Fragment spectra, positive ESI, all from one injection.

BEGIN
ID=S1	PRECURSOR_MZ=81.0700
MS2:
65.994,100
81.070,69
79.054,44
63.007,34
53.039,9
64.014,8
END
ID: Composition C6H9+; not identified further. Possibly formed in the source. Eluted at 176 s.

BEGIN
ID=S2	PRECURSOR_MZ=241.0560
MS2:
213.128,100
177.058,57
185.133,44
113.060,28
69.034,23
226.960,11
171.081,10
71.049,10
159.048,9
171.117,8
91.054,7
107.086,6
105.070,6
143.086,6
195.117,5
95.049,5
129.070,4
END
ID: Reads as calcium adduct ion (CaC10H17O2S+). Estimated probability 0.54. Eluted at 174 s.

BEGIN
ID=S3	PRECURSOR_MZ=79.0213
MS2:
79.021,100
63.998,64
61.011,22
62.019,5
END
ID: Best structure, with high confidence: Dimethyl sulfoxide, C[S+](C)[O-] (C2H6OS, [M+H]+). Estimated probability 0.90. Eluted at 176 s.
Annotated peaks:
79.021 C2H7OS+ precursor
61.011 C2H5S+ loss of H2O
Possible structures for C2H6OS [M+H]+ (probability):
Dimethyl sulfoxide, C[S+](C)[O-] 90%
something else 10%

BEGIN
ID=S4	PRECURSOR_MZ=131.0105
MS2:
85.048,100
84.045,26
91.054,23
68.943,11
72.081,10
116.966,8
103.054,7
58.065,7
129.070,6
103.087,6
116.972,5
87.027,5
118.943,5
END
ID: Unassigned. Eluted at 171 s.

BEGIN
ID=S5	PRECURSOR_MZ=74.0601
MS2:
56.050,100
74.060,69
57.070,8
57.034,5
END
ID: Ion C3H8NO+, likely [M+H]+ of C3H7NO; structure open. Estimated probability 0.92. Eluted at 180 s.
Annotated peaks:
74.060 C3H8NO+ precursor
57.034 C3H5O+ loss of NH3
56.050 C3H6N+ loss of H2O
Possible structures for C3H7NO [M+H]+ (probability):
Aminoacetone, CC(=O)CN 28%
something else 72%

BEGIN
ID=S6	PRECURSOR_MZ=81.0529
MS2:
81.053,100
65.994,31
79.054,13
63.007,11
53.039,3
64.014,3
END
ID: Ion formula probably C5H6N+. The selected precursor is its M+1 isotope peak. Eluted at 172 s.

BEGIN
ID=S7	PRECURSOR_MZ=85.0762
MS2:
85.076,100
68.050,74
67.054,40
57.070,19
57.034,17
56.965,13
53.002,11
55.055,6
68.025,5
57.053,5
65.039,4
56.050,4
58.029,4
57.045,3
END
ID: Ion C4H9N2+, likely [M+H]+ of C4H8N2; structure open. Eluted at 178 s.

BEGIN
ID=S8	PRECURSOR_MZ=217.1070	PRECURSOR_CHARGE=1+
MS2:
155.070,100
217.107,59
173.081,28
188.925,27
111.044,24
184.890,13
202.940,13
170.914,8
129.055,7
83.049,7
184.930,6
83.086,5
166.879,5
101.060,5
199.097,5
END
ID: Ion C10H17O5+, likely [M+H]+ of C10H16O5; structure open. Estimated probability 0.79. Eluted at 170 s.
Annotated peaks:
217.107 C10H17O5+ precursor
199.097 C10H15O4+ loss of H2O
173.081 C8H13O4+ loss of C2H4O
155.070 C8H11O3+ loss of C2H6O2
129.055 C6H9O3+ loss of C4H8O2
111.044 C6H7O2+ loss of C4H10O3
101.060 C5H9O2+ loss of C5H8O3
83.086 C6H11+ loss of C4H6O5
83.049 C5H7O+ loss of C5H10O4
Possible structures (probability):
Lactone G (AA-DEG), O=C1CCCCC(=O)OCCOCCO1 as [M+H]+ 21%
bis(2-hydroxyethyl) hexanedioate, O=C(CCCCC(=O)OCCO)OCCO as [M+H-H2O]+ 6%
something else 73%

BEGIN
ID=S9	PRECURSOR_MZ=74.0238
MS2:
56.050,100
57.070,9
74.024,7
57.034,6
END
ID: Composition C2H4NO2+; not identified further. Possibly formed in the source. Eluted at 174 s.

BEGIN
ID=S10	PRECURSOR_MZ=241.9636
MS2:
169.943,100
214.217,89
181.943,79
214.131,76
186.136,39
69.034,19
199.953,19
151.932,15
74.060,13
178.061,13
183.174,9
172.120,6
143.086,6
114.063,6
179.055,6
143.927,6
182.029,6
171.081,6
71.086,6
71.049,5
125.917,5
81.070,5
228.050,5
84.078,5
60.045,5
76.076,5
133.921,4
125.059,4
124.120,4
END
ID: Neutral losses: C2H2O to 199.953, C2H4O2 to 181.943. Eluted at 179 s.

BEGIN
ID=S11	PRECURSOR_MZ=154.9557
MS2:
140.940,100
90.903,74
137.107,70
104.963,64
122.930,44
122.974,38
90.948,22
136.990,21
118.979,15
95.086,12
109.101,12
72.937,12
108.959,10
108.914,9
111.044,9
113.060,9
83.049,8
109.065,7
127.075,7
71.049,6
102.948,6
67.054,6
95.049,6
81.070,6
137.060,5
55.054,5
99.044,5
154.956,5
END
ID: Reads as iron adduct ion (FeC2H8O2Cl+). Estimated probability 0.97. Eluted at 179 s.

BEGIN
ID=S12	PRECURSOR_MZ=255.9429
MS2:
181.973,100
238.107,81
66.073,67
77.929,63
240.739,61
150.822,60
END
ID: Reads as inorganic or metal-containing ion. Estimated probability 0.65. Eluted at 178 s.

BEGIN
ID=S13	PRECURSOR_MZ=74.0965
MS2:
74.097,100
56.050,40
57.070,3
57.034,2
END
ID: Ion formula probably C4H12N+. Eluted at 178 s.

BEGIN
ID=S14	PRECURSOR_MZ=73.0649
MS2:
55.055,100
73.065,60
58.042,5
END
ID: Ion C4H9O+, likely [M+H]+ of C4H8O; structure open. Estimated probability 0.95. Eluted at 176 s.
Annotated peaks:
73.065 C4H9O+ precursor
55.055 C4H7+ loss of H2O
Possible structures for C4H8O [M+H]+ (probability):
Butanone, CCC(C)=O 47%
2-methylpropanal, CC(C)C=O 11%
something else 42%

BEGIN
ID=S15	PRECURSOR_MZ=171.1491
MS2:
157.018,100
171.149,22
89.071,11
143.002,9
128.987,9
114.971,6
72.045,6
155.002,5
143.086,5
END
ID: Ion formula probably C9H19N2O+. Some main peaks are unassigned, so the spectrum may be mixed. Eluted at 174 s.

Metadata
Acquired on: Q Exactive HF
Method: LC-HRMS Q Exactive HF, positive mode
Extract: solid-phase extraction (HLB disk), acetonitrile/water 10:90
Material: river surface water
Setting: river, Luxembourg monitoring
Data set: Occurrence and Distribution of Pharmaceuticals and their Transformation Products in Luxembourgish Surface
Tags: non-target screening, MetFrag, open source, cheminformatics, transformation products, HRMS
